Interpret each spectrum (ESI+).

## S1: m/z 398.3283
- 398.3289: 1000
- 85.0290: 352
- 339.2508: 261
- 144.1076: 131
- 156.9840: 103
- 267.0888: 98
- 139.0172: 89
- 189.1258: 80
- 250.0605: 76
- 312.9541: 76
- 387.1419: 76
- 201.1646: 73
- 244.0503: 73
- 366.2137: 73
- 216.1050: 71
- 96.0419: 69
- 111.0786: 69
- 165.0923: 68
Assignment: Tentative composition C23H44NO4+. RT = 5.0 min

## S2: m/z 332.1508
- 149.0611: 1000 (C9H9O2+ (piece *CCOC(=O)c1ccccc1))
- 105.0343: 244 (C7H5O+ benzoyl)
- 150.0623: 96
- 98.9736: 44
Assignment: C18H18O5, seen as [M+NH4]+; assigned to Diethylene glycol dibenzoate, O=C(OCCOCCOC(=O)c1ccccc1)c1ccccc1. Likely class: Benzene and substituted derivatives. A better scan would help confirm this. RT = 5.1 min.
Ranked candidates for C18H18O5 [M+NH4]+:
Diethylene glycol dibenzoate, O=C(OCCOCCOC(=O)c1ccccc1)c1ccccc1, p=0.91
not listed, p=0.09

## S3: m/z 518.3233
- 104.1074: 1000 (C5H14NO+)
- 518.3227: 507 (C24H50NNaO7P+ precursor)
- 459.2464: 466 (C21H41NaO7P+ (loss of C3H9N))
- 184.0760: 224 (C12H10NO+)
- 460.2488: 199
- 105.1138: 153
- 162.9504: 131
- 515.3054: 116
- 131.0874: 96
- 485.7866: 95
- 149.0622: 86
- 143.1053: 82
- 497.2600: 74
- 119.0846: 67
- 146.9863: 67
- 123.0774: 66 (C6H12NaO+)
- 409.0838: 62
- 125.0966: 61 (C8H13O+)
Assignment: Likely the lipid LPC 16:0 (C24H50NO7P, [M+Na]+). RT = 5.2 min

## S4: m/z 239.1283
- 105.0328: 1000 (C7H5O+ (loss of C6H14O3))
- 163.0760: 688 (C10H11O2+ (loss of C3H8O2))
- 203.1798: 257
- 123.0821: 183
- 164.0808: 174
- 210.1222: 144
- 115.0452: 135
- 184.0993: 116
- 101.0644: 113
- 140.1076: 110
- 95.0853: 101 (C7H11+ (loss of C6H8O4))
- 80.0554: 98
- 160.9853: 98
- 152.9996: 95
- 221.1904: 92
- 197.0151: 89
- 193.0074: 76
- 137.0080: 73
Assignment: C13H19O4+; most likely C13H18O4 as [M+H]+. No structure assigned. RT = 4.9 min

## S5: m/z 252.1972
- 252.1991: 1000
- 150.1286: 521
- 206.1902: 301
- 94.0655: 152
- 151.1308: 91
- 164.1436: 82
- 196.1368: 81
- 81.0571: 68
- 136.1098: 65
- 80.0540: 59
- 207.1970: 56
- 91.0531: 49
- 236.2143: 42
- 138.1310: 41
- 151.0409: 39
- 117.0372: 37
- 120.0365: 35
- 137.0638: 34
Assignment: Tentative formulas, best first: C15H26NO2+ 0.73. Top candidate: [M+H]+ of C15H25NO2. Under C15H26NO2+: peaks explained: 206.1902 C14H24N+, 164.1436 C11H18N+, 150.1286 C10H16N+, 94.0655 C6H8N+. Losses from the precursor: CH2O2 to 206.1902. RT = 5.4 min

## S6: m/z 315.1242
- 149.0605: 1000 (C9H9O2+ (piece *CCOC(=O)c1ccccc1))
- 105.0326: 256 (C7H5O+ benzoyl)
- 313.2392: 238
- 150.0644: 90
Assignment: [M+H]+ of C18H18O5, probably Diethylene glycol dibenzoate, O=C(OCCOCCOC(=O)c1ccccc1)c1ccccc1. RT = 5.2 min.
Ranked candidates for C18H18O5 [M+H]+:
Diethylene glycol dibenzoate, O=C(OCCOCCOC(=O)c1ccccc1)c1ccccc1, p=0.83
not listed, p=0.17

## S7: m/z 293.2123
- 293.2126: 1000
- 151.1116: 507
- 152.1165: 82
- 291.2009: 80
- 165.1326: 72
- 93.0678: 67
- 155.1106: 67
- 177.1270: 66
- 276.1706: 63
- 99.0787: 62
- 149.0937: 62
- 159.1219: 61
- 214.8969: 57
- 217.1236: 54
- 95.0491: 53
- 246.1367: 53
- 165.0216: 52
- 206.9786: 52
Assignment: C18H29O3+; most likely C18H28O3 as [M+H]+. No structure assigned. RT = 5.0 min

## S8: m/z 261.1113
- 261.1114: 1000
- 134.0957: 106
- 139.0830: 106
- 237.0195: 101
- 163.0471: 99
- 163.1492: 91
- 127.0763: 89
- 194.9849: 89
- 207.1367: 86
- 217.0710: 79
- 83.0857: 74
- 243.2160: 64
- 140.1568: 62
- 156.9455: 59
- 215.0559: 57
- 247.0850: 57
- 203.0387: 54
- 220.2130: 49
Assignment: Tentative composition C13H18NaO4+. A better scan would help confirm this. RT = 5.2 min

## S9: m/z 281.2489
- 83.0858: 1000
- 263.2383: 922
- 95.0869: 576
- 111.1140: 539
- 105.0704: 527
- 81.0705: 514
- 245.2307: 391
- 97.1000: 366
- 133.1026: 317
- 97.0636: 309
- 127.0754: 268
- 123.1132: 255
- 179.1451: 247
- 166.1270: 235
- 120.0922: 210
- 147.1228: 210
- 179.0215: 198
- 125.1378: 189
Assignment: Composition C18H33O2+; not identified further. RT = 5.4 min

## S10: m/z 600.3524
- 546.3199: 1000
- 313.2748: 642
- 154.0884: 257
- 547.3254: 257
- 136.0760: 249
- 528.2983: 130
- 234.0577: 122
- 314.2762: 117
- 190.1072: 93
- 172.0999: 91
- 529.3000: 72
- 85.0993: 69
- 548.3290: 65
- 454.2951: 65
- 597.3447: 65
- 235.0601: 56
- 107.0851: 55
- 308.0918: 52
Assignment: Tentative formulas, best first: C25H56NNaO11P+ 0.70. Under C25H56NNaO11P+: fragment formulas: 454.2951 C21H45NO7P+, 313.2748 C19H37O3+, 190.1072 C8H16NO4+, 136.0760 C8H10NO+, 107.0851 C8H11+. Losses from the precursor: 3 H2O to 546.3199. RT = 5.1 min

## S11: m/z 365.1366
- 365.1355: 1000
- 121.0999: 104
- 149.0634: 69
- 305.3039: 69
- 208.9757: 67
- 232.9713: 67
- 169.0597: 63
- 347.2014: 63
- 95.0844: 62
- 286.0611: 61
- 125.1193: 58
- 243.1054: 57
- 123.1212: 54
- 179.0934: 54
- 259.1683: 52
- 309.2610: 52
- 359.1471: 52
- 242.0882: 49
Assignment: Tentative composition C20H22NaO5+. A better scan would help confirm this. RT = 4.9 min

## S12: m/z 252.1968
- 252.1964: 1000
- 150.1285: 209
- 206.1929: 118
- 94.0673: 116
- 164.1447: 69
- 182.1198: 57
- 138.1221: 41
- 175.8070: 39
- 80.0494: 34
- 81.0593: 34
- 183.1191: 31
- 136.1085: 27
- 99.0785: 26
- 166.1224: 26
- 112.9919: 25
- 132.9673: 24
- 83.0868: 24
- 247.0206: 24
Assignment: Composition C15H26NO2+; not identified further. RT = 5.4 min

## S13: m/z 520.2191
- 149.0603: 1000 (C9H9O2+)
- 193.0840: 170
- 150.0638: 104
- 337.1282: 96 (C17H21O7+ (loss of C9H13NO3))
- 105.0308: 91
- 109.0986: 91
- 99.0426: 79
- 184.0751: 67 (C12H10NO+)
- 295.1542: 52 (C16H23O5+)
- 453.6865: 52
- 372.2726: 48
- 503.3465: 48
- 267.2142: 47
- 391.2539: 47
- 133.0883: 45
- 145.0482: 43
- 173.1193: 43
- 292.1972: 43
Assignment: C26H34NO10+; most likely C26H30O10 as [M+NH4]+. No structure assigned. A better scan would help confirm this. RT = 4.9 min.
Ranked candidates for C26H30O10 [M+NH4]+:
O=C(CCC(=O)OCCOCCOC(=O)c1ccccc1)OCCOCCOC(=O)c1ccccc1 (in silico), p=0.21
not listed, p=0.79

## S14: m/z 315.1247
- 149.0606: 1000 (C9H9O2+ (loss of C9H10O3))
- 105.0331: 244 (C7H5O+)
- 150.0609: 105
- 106.0372: 56
- 149.0398: 54
- 109.0999: 42
Assignment: Likely Diethylene glycol dibenzoate, O=C(OCCOCCOC(=O)c1ccccc1)c1ccccc1 or a close isomer (C18H18O5, [M+H]+). RT = 5.3 min.
Ranked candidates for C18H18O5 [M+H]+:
Diethylene glycol dibenzoate, O=C(OCCOCCOC(=O)c1ccccc1)c1ccccc1, p=0.42
not listed, p=0.58

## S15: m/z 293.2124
- 293.2130: 1000 (C18H29O3+ precursor)
- 151.1127: 982 (C10H15O+ (loss of C8H14O2))
- 223.1326: 143 (C13H19O3+ (loss of C5H10))
- 152.1160: 139
- 159.1210: 120
- 177.1243: 115
- 99.0799: 111 (C6H11O+ (loss of C12H18O2))
- 131.0862: 78 (C10H11+ (loss of C8H18O3))
- 97.0641: 76 (C6H9O+ (loss of C12H20O2))
- 275.2050: 76
- 163.1141: 74
- 149.1366: 70
- 121.1023: 68 (C9H13+ (loss of C9H16O3))
- 257.1940: 55
- 108.9456: 51
- 141.0910: 50 (C8H13O2+ (loss of C10H16O))
- 264.1567: 50
- 95.0842: 47
Assignment: C18H29O3+; most likely C18H28O3 as [M+H]+. No structure assigned. RT = 4.9 min.
Ranked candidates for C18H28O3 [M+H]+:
Mueggelone, CCC=CCC1OC1C=CC1CCCCCCCC(=O)O1, p=0.19
12,13(S)-EOTrE, CCC=CCC1OC1=CC=CCCCCCCCC(=O)O, p=0.11
not listed, p=0.70

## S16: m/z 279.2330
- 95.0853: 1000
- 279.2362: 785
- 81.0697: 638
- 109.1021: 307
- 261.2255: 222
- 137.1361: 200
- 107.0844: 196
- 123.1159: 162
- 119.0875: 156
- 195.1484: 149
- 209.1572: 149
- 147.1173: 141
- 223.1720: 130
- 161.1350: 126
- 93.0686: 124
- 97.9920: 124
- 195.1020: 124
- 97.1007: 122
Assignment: Tentative formulas, best first: C18H31O2+ 0.88. Under C18H31O2+: assigned ions: 147.1173 C11H15+, 123.1159 C9H15+, 109.1021 C8H13+, 97.1007 C7H13+, 95.0853 C7H11+, 81.0697 C6H9+. RT = 5.2 min

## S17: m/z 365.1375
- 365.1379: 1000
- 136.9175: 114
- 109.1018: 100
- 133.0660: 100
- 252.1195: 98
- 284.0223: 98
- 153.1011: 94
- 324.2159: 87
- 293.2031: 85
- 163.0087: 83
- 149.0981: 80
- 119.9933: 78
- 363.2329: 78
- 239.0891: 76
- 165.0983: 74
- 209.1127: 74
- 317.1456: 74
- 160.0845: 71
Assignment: Tentative composition C20H22NaO5+. A better scan would help confirm this. RT = 4.9 min

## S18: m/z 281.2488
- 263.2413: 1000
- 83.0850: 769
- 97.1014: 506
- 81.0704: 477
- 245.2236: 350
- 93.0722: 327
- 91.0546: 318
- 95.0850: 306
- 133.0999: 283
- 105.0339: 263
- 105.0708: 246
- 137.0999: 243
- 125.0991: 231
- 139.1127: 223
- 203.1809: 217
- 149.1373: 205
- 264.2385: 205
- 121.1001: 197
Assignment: Composition C18H33O2+; not identified further. RT = 5.4 min

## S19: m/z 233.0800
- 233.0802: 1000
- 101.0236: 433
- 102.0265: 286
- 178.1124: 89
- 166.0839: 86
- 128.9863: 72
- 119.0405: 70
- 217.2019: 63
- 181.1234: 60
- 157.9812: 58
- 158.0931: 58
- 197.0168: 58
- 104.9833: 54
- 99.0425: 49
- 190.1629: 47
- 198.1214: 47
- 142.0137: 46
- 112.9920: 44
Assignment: Tentative composition C11H14NaO4+. A better scan would help confirm this. RT = 5.0 min

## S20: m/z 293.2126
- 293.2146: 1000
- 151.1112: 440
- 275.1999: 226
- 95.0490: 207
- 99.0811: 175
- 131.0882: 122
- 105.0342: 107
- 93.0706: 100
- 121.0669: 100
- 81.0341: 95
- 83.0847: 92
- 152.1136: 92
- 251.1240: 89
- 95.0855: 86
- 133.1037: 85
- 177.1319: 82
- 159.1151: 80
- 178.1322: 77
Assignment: Tentative formulas, best first: C18H29O3+ 0.93. Under C18H29O3+: main product ions: 275.1999 C18H27O2+, 151.1112 C10H15O+, 105.0342 C7H5O+, 99.0811 C6H11O+, 95.0855 C7H11+, 95.0490 C6H7O+, 93.0706 C7H9+, 83.0847 C6H11+, 81.0341 C5H5O+. RT = 4.9 min

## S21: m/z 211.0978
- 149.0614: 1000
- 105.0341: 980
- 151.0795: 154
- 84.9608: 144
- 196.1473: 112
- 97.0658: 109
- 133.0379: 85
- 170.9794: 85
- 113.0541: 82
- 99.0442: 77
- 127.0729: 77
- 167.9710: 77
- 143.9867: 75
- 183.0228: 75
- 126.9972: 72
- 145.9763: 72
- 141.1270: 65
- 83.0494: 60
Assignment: C11H15O4+; most likely C11H14O4 as [M+H]+. No structure assigned. Some main peaks are unassigned, so the spectrum may be mixed. RT = 5.0 min

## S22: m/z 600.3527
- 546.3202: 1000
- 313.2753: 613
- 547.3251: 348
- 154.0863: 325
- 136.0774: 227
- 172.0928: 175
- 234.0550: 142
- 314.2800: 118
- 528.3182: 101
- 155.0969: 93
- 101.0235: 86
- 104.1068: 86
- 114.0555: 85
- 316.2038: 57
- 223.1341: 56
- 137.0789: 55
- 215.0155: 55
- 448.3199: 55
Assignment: Losses from the precursor: 3 H2O to 546.3202. Small ions: 114.0555 C5H8NO2+, 104.1068 C5H14NO+, 101.0235 C4H5O3+. RT = 5.2 min

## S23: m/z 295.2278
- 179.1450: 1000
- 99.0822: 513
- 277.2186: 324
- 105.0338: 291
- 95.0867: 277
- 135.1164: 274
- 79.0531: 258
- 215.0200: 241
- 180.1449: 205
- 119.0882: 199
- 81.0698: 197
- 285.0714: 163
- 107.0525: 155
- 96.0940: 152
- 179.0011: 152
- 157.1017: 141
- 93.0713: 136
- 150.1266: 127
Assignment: Composition C18H31O3+; not identified further. A better scan would help confirm this. Some main peaks are unassigned, so the spectrum may be mixed. RT = 5.4 min

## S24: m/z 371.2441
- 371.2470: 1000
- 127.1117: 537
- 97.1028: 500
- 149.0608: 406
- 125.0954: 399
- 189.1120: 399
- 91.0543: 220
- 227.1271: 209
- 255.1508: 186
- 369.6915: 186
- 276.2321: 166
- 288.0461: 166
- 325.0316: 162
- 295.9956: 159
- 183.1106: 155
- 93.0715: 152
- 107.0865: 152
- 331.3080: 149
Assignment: Small ions: 107.0865 C8H11+, 91.0543 C7H7+. Possible markers: 91.0543 (benzyl or tropylium). RT = 4.9 min

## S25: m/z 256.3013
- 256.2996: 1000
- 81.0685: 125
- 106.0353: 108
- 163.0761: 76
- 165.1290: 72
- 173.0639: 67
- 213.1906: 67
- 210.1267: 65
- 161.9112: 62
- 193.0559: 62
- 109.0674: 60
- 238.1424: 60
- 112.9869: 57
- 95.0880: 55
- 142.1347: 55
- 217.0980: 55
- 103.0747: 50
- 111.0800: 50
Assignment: Tentative composition C17H38N+. RT = 4.9 min

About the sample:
Source: Homo sapiens
Mass spectrometer: maXis
Cesarean delivery: No
Extract: 90% ethanol
Clinical group: rotavirus vaccine responder
Material: stool
Treatment: antibiotic use: Never
Dataset: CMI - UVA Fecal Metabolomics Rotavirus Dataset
Keywords: CMI, GNPS, Fecal, Metabolomics
